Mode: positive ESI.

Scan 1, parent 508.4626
99.114   0.02, 133.088   0.21, 140.067   0.09, 220.876   0.13, 245.045   0.13, 341.348   0.13, 342.768   0.10, 358.839   0.08, 398.932   0.09, 442.796   0.13, 491.430   1.00 (C28H59O6+ (NH3 lost)), 491.492   0.11, 492.423   0.12 (C27H58NO6+ (CH4 lost)), 493.424   0.10, 493.829   0.06, 499.225   0.07, 505.327   0.11
ID: C28H62NO6+; most likely C28H58O6 as [M+NH4]+. No structure assigned. A better scan would help confirm this. tR 8.6 min.
Structure candidates for C28H58O6 [M+NH4]+, most likely first: 2-[2-[2-[2-(2-octadecoxyethoxy)ethoxy]ethoxy]ethoxy]ethanol, CCCCCCCCCCCCCCCCCCOCCOCCOCCOCCOCCO: 0.36; not listed: 0.64

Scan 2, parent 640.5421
89.058   0.07, 133.088   0.29, 134.090   0.05, 142.084   0.04, 153.121   0.03, 162.910   0.03, 177.116   0.03, 194.992   0.03, 239.151   0.04 (C10H23O6+), 240.121   0.04, 265.162   0.04 (C12H25O6+), 281.876   0.03, 308.228   0.03, 309.131   0.04, 325.216   0.03, 334.275   0.03 (C21H36NO2+), 341.340   0.04 (C22H45O2+), 372.239   0.04, 385.360   0.06, 392.276   0.08, 448.759   0.03, 473.341   0.02, 491.319   0.03, 512.419   0.04, 522.984   0.02, 543.039   0.03, 564.052   0.04, 571.300   0.03, 592.738   0.02, 617.366   0.04, 623.512   0.30 (C34H71O9+ (NH3 lost)), 624.503   0.14 (C33H70NO9+ (CH4 lost)), 625.529   0.04, 637.426   0.03, 638.469   0.03, 640.533   1.00 (C34H74NO9+ (precursor))
ID: Tentative composition C34H74NO9+. A better scan would help confirm this. tR 8.5 min.

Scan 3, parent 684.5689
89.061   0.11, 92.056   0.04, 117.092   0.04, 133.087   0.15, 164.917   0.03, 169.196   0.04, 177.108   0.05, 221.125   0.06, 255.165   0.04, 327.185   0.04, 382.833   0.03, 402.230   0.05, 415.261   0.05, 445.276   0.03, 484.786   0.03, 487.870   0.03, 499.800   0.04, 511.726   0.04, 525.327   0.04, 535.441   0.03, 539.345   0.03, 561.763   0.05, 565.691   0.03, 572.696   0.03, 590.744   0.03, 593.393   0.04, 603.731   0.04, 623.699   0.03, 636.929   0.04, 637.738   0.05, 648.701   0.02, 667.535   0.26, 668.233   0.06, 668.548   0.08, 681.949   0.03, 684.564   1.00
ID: No annotation. tR 8.5 min.

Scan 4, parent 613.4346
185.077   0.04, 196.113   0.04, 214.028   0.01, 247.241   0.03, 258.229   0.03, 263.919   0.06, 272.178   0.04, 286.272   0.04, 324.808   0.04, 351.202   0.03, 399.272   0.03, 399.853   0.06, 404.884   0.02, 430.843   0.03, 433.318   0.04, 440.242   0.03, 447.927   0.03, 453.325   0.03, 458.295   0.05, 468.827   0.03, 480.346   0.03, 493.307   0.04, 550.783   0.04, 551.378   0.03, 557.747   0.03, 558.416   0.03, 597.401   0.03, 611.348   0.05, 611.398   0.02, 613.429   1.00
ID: Tentative composition C32H62NaO9+. Another ion of the same compound would help confirm this. tR 7.8 min.

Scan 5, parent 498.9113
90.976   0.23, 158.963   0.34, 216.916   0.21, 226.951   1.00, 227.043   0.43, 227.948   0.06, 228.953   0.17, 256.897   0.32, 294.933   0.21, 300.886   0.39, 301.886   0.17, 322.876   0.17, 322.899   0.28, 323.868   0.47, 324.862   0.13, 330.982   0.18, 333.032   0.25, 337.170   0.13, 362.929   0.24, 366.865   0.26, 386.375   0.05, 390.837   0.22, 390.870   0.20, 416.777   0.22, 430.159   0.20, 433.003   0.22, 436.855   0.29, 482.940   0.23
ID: Mass differences fit C5H8O4 to 366.865, C6H8O6 to 322.876. tR 9.6 min.

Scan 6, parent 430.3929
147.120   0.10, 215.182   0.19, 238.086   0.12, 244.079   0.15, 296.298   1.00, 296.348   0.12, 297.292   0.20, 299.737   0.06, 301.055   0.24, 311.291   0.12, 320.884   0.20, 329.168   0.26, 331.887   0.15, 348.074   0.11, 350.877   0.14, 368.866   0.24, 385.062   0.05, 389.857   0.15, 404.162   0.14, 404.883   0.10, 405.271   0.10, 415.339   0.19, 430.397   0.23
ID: Tentative composition C25H52NO4+. A better scan would help confirm this. Some main peaks are unassigned, so the spectrum may be mixed. tR 7.5 min.

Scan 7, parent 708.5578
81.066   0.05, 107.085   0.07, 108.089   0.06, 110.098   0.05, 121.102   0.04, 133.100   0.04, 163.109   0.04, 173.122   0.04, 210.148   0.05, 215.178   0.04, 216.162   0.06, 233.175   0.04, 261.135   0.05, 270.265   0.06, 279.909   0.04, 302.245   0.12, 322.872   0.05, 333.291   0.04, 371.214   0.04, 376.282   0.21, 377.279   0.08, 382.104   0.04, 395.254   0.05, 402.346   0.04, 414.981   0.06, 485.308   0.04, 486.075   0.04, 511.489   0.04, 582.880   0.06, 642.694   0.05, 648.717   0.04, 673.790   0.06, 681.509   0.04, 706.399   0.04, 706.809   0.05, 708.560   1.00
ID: Not annotated. tR 8.8 min.

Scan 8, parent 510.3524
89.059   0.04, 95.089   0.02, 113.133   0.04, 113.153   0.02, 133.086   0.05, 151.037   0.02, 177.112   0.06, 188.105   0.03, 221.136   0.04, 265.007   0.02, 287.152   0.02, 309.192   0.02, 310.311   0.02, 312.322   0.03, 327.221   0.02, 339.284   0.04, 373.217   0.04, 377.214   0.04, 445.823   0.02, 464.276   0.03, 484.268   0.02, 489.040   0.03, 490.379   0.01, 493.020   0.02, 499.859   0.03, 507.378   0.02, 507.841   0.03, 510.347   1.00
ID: Unknown. tR 8.3 min.

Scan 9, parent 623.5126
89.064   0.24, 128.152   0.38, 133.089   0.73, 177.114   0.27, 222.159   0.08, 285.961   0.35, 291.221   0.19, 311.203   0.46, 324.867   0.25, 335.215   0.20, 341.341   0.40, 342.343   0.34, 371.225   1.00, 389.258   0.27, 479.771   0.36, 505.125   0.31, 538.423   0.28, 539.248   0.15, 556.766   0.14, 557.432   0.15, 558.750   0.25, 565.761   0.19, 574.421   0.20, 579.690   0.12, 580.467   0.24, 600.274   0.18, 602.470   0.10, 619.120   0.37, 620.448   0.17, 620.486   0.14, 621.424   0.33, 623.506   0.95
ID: Tentative composition C34H71O9+. Some main peaks are unassigned, so the spectrum may be mixed. tR 8.5 min.

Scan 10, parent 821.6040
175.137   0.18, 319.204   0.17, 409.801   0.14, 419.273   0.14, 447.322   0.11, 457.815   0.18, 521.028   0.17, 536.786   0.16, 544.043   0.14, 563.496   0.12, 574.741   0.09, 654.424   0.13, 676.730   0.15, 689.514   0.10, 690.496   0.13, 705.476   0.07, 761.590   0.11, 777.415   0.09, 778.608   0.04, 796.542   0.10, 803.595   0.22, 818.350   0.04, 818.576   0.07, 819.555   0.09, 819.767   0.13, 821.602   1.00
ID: Mass differences fit H2O to 803.595, C2H4O2 to 761.590. tR 8.5 min.

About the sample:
Source: Homo sapiens
Acquired on: maXis
Run details: clinical group: healthy; material: facial skin swab; method: C18 reverse phase, ESI positive, maXis; extract: ethanol-water 1:1
Title: Shiseido skin samples
Accession: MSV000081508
